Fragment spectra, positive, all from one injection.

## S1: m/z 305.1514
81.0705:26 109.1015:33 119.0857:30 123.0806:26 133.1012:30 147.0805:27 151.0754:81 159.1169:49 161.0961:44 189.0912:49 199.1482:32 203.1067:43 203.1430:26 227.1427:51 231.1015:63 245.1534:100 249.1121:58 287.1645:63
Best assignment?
Small ions: 161.0961 C11H13O+, 159.1169 C12H15+, 147.0805 C10H11O+, 123.0806 C8H11O+, 119.0857 C9H11+, 109.1015 C8H13+, 81.0705 C6H9+. RT = 9.4 min

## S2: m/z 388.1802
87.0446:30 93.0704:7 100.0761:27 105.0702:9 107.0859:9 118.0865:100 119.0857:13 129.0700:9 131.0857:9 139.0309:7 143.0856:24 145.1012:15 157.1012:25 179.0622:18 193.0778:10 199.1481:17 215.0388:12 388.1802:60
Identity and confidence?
Small ions: 157.1012 C12H13+, 143.0856 C11H11+, 131.0857 C10H11+, 119.0857 C9H11+, 118.0865 C5H12NO2+, 105.0702 C8H9+, 100.0761 C5H10NO+, 87.0446 C4H7O2+. Candidate ion formulas, none certain: C20H32Cl2NO2+ (score 0.19, explains 96%). RT = 9.4 min

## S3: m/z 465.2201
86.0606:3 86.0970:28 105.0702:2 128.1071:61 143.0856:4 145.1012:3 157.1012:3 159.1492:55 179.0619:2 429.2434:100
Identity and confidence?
Small ions: 159.1492 C8H19N2O+, 128.1071 C7H14NO+, 86.0970 C5H12N+. Commonly read as 86.0970 (leucine or isoleucine immonium), though other structures fit. RT = 9.5 min

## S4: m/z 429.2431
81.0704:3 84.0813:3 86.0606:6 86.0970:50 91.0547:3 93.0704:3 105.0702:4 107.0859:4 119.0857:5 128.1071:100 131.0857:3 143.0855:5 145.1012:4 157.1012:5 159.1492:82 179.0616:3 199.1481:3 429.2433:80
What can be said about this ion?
Small ions: 159.1492 C8H19N2O+, 157.1012 C12H13+, 143.0855 C11H11+, 128.1071 C7H14NO+, 86.0970 C5H12N+, 86.0606 C4H8NO+. Commonly read as 86.0970 (leucine or isoleucine immonium), though other structures fit. Candidate ion formulas, none certain: C17H37N2O10+ (score 0.10, explains 95%). RT = 9.5 min

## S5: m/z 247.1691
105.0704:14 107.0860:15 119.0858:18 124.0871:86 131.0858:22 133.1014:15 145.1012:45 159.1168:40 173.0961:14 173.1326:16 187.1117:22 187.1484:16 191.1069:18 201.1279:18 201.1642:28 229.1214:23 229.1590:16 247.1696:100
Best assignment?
Precursor loses H2O to 229.1590, CH2O2 to 201.1642, C2H6O to 201.1279, C4H8 to 191.1069. Peaks explained: 201.1642 C15H21+, 187.1117 C13H15O+, 159.1168 C12H15+. Composition C16H23O2+; not identified further. Estimated probability 1.00. RT = 9.5 min

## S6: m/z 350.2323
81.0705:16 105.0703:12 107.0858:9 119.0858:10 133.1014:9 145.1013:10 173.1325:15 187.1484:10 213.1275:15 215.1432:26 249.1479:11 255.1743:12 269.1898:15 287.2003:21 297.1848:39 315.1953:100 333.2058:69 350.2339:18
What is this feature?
Precursor loses NH3 to 333.2058, H2O + NH3 to 315.1953. C20H32NO4+; most likely C20H28O4 as [M+NH4]+. No structure assigned. RT = 9.5 min

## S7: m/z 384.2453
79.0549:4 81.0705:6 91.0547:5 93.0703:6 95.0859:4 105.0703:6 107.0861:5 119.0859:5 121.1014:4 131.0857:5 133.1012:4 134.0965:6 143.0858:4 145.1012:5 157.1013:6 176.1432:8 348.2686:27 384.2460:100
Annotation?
Small ions: 157.1013 C12H13+, 134.0965 C9H12N+, 131.0857 C10H11+, 119.0859 C9H11+, 105.0703 C8H9+, 93.0703 C7H9+, 91.0547 C7H7+, 81.0705 C6H9+. Commonly read as 91.0547 (benzyl or tropylium), though other structures fit. RT = 9.5 min

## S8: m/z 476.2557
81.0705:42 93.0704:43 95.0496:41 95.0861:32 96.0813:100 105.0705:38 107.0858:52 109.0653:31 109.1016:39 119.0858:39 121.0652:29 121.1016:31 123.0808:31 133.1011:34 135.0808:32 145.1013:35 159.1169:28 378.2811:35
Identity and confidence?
Precursor loses H3PO4 to 378.2811. Small ions: 119.0858 C9H11+, 109.1016 C8H13+, 107.0858 C8H11+, 105.0705 C8H9+, 96.0813 C6H10N+, 95.0496 C6H7O+, 93.0704 C7H9+, 81.0705 C6H9+. Candidate ion formulas, none certain: C26H39NO5P+ (score 0.34, explains 96%). RT = 9.5 min

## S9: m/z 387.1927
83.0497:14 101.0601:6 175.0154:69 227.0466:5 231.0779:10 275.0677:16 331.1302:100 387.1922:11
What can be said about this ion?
Precursor loses C4H8 to 331.1302. Fragments: 331.1302 C17H19N2O5+, 275.0677 C13H11N2O5+, 231.0779 C12H11N2O3+, 83.0497 C5H7O+. Ion formula probably C21H27N2O5+. Estimated probability 0.75. RT = 9.5 min

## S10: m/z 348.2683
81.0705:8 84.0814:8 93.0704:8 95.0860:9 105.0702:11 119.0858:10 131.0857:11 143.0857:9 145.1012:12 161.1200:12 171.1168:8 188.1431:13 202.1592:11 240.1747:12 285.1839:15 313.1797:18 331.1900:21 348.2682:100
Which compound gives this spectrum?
Small ions: 143.0857 C11H11+, 131.0857 C10H11+, 119.0858 C9H11+, 105.0702 C8H9+, 95.0860 C7H11+, 93.0704 C7H9+, 84.0814 C5H10N+, 81.0705 C6H9+. Commonly read as 84.0814 (lysine or pipecolate immonium), though other structures fit. RT = 9.5 min

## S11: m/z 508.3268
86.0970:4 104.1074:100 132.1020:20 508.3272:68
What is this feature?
Assigned ions: 132.1020 C6H14NO2+, 104.1074 C5H14NO+. Likely CCC=CCC=CCC=CCC=CCC=CCC(=O)OCC(O)COC(OCC[N+](C)(C)C)C(=O)[O-] or a close isomer (C28H45NO7, [M+H]+). Estimated probability 0.71. RT = 9.6 min.
Candidates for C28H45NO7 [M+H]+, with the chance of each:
- CCC=CCC=CCC=CCC=CCC=CCC(=O)OCC(O)COC(OCC[N+](C)(C)C)C(=O)[O-], p=71%
- none of these, p=29%

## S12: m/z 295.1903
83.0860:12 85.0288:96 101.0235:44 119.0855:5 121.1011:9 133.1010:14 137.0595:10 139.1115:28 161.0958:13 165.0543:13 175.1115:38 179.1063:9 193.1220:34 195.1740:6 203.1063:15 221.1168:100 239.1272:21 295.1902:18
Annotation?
Peaks explained: 101.0235 C4H5O3+, 85.0288 C4H5O2+. C17H27O4+; most likely C17H26O4 as [M+H]+. No structure assigned. Estimated probability 0.87. RT = 9.6 min

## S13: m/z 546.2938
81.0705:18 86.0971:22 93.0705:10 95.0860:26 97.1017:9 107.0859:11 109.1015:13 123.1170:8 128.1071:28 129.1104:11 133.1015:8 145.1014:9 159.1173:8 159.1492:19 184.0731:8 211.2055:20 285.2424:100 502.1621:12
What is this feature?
Composition C23H48NO11S+; not identified further. Class: Glycerolipids. A better scan would help confirm this. Estimated probability 0.97. RT = 9.6 min

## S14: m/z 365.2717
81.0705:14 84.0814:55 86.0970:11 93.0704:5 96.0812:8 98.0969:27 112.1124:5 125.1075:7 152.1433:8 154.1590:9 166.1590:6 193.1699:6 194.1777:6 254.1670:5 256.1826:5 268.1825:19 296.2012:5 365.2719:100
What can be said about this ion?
Small ions: 154.1590 C10H20N+, 152.1433 C10H18N+, 125.1075 C7H13N2+, 98.0969 C6H12N+, 96.0812 C6H10N+, 86.0970 C5H12N+, 84.0814 C5H10N+, 81.0705 C6H9+. Commonly read as 86.0970 (leucine or isoleucine immonium), 84.0814 (lysine or pipecolate immonium), though other structures fit. RT = 9.6 min

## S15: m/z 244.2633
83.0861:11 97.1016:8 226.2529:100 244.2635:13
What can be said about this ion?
Precursor loses H2O to 226.2529. Fragment formulas: 226.2529 C15H32N+, 83.0861 C6H11+. Tentatively the lipid SPB 15:0;O (C15H33NO, [M+H]+). Estimated probability 0.59. RT = 9.6 min

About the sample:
Source given for the study: environmental samples
Mass spectrometer: Q Exactive
Preparation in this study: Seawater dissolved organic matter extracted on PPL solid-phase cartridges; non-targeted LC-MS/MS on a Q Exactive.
Extract: PPL solid-phase extraction
Setting: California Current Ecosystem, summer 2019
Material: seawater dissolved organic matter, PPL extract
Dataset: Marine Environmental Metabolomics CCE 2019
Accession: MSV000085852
